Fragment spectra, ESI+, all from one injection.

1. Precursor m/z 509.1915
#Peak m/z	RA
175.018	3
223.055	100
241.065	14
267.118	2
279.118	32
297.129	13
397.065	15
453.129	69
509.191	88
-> Likely metal adduct ion. It comes off at 51.8 min.

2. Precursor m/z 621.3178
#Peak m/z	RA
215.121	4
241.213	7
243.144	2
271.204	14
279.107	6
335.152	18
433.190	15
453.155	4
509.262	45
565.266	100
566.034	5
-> Composition C33H51O7P2+; not identified further. A better scan would help confirm this. It comes off at 51.3 min.

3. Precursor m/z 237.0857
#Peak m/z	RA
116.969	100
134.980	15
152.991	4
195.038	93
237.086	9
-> Reads as calcium adduct ion (CaC8H21O3S+). It comes off at 51.7 min.

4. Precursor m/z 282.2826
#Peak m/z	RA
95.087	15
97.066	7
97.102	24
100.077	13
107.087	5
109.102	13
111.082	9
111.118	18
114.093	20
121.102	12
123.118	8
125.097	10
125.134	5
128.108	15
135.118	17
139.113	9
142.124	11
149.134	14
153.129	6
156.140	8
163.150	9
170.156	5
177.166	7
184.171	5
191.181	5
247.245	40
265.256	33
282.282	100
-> A weak lead: FA 18:1 amide, C18H35NO, [M+H]+. It comes off at 51.6 min.
Fragment ions: m/z 95.087 C7H11+; m/z 97.066 C6H9O+; m/z 97.102 C7H13+; m/z 100.077 C5H10NO+; m/z 107.087 C8H11+; m/z 109.102 C8H13+; m/z 111.082 C7H11O+; m/z 111.118 C8H15+; m/z 114.093 C6H12NO+; m/z 121.102 C9H13+; m/z 123.118 C9H15+; m/z 125.097 C8H13O+; m/z 125.134 C9H17+; m/z 128.108 C7H14NO+; m/z 135.118 C10H15+; m/z 139.113 C9H15O+; m/z 142.124 C8H16NO+; m/z 149.134 C11H17+; m/z 153.129 C10H17O+; m/z 156.140 C9H18NO+; m/z 170.156 C10H20NO+; m/z 184.171 C11H22NO+ (loss of C7H14); m/z 247.245 C18H31+ (loss of H2O + NH3); m/z 265.256 C18H33O+ (loss of NH3); m/z 282.282 C18H36NO+ precursor

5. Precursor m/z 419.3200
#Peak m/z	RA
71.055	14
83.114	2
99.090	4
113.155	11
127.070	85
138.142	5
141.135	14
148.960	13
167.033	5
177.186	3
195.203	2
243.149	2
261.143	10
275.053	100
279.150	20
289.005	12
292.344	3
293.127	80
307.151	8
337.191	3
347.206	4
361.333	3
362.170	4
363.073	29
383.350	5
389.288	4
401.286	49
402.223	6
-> Tentative composition C26H43O4+. A better scan would help confirm this. Much of the strong signal is not assigned to this ion. It comes off at 51.3 min.

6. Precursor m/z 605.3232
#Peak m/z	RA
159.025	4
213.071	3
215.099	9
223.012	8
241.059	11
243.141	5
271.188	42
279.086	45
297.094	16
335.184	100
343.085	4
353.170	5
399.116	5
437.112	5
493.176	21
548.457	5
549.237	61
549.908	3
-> Composition C33H51O6P2+; not identified further. A better scan would help confirm this. It comes off at 51.7 min.

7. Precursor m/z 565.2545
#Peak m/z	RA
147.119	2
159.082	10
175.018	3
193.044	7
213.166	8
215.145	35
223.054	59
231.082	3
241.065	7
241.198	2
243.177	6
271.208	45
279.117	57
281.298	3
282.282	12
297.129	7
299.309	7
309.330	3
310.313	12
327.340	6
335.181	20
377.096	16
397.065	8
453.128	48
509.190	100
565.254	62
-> Tentative composition C29H43O7P2+. It comes off at 52.1 min.
Fragment ions: m/z 159.082 C11H11O+; m/z 213.166 C16H21+; m/z 215.145 C15H19O+; m/z 223.054 C11H12O3P+; m/z 241.065 C11H14O4P+; m/z 243.177 C17H23O+; m/z 271.208 C19H27O+; m/z 279.117 C15H20O3P+; m/z 297.129 C15H22O4P+; m/z 335.181 C19H28O3P+; m/z 377.096 C15H23O7P2+; m/z 397.065 C17H19O7P2+; m/z 453.128 C21H27O7P2+; m/z 509.190 C25H35O7P2+ (loss of C4H8); m/z 565.254 C29H43O7P2+ precursor

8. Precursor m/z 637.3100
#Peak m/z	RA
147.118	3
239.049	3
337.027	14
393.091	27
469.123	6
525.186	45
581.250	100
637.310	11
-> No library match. Tentative formulas, best first: C27H50NaO15+ (score 0.68, explains 100%). The first would be C27H50O15 as [M+Na]+. Assuming C27H50NaO15+: fragment formulas: 581.250 C23H42NaO15+, 525.186 C19H34NaO15+, 469.123 C15H26NaO15+, 393.091 C11H21O15+, 337.027 C7H13O15+. Neutral losses: C4H8 to 581.250. It comes off at 51.1 min.

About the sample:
Organism or sample type: Mus musculus
Mass spectrometer: LTQ Orbitrap Velos
Preparation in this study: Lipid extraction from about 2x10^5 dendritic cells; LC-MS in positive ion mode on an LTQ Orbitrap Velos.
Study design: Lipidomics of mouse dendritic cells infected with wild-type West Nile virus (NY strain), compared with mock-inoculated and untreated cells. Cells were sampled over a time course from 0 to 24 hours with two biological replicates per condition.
Time: 24 h
Material: dendritic cells
Method: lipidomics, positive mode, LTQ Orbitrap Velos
Treatment: mock inoculum
Title: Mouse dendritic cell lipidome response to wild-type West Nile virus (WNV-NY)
Keywords: omics, proteomics, West Nile virus
